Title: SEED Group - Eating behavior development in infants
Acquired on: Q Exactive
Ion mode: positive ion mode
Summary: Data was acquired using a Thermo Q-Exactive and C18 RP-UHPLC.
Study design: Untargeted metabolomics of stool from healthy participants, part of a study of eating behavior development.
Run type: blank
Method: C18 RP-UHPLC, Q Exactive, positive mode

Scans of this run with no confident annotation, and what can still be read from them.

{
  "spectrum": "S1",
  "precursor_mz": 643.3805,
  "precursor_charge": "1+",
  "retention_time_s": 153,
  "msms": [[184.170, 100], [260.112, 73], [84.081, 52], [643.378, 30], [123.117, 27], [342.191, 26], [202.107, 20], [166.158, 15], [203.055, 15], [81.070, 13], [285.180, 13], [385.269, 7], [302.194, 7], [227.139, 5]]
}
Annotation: Fragments with one fitting formula: 166.158 C11H20N+, 123.117 C9H15+, 84.081 C5H10N+, 81.070 C6H9+. Possible markers: 84.081 (lysine or pipecolate immonium). Formula: undetermined. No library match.

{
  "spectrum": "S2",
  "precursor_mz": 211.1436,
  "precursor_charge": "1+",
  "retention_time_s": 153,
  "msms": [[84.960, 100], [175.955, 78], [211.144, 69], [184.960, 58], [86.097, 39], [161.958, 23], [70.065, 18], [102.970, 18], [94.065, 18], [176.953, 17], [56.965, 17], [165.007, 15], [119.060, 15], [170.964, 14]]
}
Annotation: Ion formula probably C11H19N2O2+. This scan alone may not settle the call. Much of the strong signal is not assigned to this ion.

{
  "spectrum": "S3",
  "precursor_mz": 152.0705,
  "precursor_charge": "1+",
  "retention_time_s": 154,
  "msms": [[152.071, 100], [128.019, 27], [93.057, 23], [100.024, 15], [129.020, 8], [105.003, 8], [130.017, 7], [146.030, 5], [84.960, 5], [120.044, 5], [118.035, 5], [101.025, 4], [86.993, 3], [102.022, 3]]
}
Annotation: Ion C8H10NO2+, likely [M+H]+ of C8H9NO2; structure open.

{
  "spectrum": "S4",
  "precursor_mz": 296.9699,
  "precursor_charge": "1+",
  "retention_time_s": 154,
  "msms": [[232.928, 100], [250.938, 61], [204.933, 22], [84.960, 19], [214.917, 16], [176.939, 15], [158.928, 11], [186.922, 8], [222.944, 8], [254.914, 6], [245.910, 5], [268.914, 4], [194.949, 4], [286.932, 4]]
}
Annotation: Likely inorganic or metal-containing ion.

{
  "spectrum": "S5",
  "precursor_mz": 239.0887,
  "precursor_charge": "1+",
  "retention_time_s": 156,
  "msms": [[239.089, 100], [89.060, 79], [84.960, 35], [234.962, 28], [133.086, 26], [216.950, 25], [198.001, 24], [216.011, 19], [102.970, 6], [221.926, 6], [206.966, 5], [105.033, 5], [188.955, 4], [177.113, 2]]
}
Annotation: Fragments with one fitting formula: 133.086 C6H13O3+, 89.060 C4H9O2+. Possible markers: 133.086 (polyethylene glycol unit), 89.060 (polyethylene glycol unit). Formula: undetermined. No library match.

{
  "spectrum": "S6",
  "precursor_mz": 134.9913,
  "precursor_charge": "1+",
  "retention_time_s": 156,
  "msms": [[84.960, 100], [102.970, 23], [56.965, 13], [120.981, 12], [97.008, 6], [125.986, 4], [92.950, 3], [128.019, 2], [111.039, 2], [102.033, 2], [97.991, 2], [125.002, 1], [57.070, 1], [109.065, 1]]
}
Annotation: Likely inorganic or metal-containing ion.

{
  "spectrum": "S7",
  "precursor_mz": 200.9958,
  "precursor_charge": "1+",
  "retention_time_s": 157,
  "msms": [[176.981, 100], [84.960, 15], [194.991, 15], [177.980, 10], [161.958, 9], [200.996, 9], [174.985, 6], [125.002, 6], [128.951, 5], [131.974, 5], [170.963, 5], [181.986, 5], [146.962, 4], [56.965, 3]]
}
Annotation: Likely inorganic or metal-containing ion.

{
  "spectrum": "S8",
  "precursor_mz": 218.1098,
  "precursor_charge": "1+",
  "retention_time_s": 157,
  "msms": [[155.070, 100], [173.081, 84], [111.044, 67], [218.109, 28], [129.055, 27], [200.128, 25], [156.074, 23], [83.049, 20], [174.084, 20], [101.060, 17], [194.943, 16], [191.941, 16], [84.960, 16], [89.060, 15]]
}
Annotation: [M+H]+ of C10H16O5; best candidate, uncertain: Lactone G (AA-DEG), O=C1CCCCC(=O)OCCOCCO1. The selected precursor is its M+1 isotope peak.

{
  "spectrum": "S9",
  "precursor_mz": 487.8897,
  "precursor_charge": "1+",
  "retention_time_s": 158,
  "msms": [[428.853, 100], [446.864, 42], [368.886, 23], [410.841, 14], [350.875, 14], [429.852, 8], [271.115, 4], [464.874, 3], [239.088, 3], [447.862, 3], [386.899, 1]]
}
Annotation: Likely inorganic or metal-containing ion.

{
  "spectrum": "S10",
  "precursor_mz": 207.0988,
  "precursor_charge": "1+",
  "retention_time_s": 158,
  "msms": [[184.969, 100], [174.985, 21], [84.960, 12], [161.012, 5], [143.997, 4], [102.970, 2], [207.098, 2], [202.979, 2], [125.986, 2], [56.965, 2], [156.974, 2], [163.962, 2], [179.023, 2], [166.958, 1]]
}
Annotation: Ion formula probably C10H16NaO3+. This ion alone may not settle the call. Much of the strong signal is not assigned to this ion.

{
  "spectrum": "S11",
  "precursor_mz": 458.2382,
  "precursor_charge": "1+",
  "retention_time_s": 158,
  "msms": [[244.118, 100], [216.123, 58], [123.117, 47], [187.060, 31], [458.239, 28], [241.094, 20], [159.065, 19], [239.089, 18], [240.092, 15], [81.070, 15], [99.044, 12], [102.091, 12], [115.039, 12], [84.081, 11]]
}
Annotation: Tentative formulas, best first: C22H36NO9+ (score 0.75, explains 92%). Under C22H36NO9+: main product ions: 244.118 C11H18NO5+, 216.123 C10H18NO4+, 187.060 C8H11O5+, 159.065 C7H11O4+, 123.117 C9H15+, 115.039 C5H7O3+, 99.044 C5H7O2+, 81.070 C6H9+. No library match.

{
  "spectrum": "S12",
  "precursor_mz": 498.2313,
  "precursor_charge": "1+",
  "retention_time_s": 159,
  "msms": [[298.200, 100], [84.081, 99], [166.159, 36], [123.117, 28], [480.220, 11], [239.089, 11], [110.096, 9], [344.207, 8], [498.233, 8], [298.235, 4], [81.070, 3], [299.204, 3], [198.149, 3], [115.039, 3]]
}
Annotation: Precursor loses H2O to 480.220. Tentative formulas, best first: C22H37NNaO10+ (score 0.72, explains 86%); C19H36N3O12+ (score 0.09, explains 83%). If right, neutral C22H37NO10, [M+Na]+. Under C22H37NNaO10+: main product ions: 480.220 C22H35NNaO9+, 344.207 C17H30NO6+, 239.089 C10H16NaO5+, 166.159 C11H20N+, 123.117 C9H15+, 110.096 C7H12N+, 84.081 C5H10N+. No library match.

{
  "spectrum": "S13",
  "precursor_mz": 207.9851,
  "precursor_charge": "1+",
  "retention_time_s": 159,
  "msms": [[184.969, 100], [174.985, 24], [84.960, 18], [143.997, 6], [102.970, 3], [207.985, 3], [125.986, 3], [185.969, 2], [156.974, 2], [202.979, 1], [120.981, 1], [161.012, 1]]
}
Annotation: Likely inorganic or metal-containing ion.

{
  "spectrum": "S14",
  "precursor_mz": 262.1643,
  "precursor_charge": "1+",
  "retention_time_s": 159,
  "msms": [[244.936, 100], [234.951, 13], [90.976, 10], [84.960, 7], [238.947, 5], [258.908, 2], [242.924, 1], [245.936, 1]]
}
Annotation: Ion formula probably C12H24NO5+. This scan alone may not settle the call. Much of the strong signal is not assigned to this ion.

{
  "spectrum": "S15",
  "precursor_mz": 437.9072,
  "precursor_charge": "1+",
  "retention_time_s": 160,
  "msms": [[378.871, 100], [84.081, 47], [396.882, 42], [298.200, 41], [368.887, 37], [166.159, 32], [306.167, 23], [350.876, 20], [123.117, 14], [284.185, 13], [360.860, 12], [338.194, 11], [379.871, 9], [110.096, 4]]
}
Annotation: Likely inorganic or metal-containing ion. This scan alone may not settle the call.
